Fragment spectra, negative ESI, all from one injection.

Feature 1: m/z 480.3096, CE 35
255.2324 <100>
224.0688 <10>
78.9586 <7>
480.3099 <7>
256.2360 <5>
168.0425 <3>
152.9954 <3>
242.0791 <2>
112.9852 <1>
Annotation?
Likely formula C23H48NO7P ([M-H]-, ion C23H47NO7P-). Confidence 0.99. RT 482 s.
Structure candidates for C23H48NO7P [M-H]-, most likely first: CCCCCCCCCCCCCCCC(=O)OCC(O)COP(=O)(O)OCCN(C)C: 0.30; something else: 0.70
Annotated peaks: 480.3099 C23H47NO7P- (precursor); 255.2324 C16H31O2-; 224.0688 C7H15NO5P-; 78.9586 O3P-

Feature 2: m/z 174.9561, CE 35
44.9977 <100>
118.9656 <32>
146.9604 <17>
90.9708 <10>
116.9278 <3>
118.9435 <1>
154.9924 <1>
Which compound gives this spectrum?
Likely inorganic or metal-containing ion. Confidence 0.80. RT 481 s.

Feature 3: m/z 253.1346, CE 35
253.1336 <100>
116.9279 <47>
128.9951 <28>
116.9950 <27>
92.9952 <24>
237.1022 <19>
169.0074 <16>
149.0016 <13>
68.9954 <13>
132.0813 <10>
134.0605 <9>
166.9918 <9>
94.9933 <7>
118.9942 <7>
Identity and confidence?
Composition C16H17N2O-; not identified further. A better scan would help confirm this. Some main peaks are unassigned, so the spectrum may be mixed. RT 481 s.

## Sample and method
Species: Homo sapiens
Acquired on: Thermo Orbitrap Fusion Lumos Tribrid
Time: day 28 after CAR T infusion
Treatment: CD19 CAR T cell therapy
Clinical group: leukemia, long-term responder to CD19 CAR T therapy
Material: bone marrow serum
Method: reversed-phase negative
Sample: sample source: Bone marrow serum
Dataset: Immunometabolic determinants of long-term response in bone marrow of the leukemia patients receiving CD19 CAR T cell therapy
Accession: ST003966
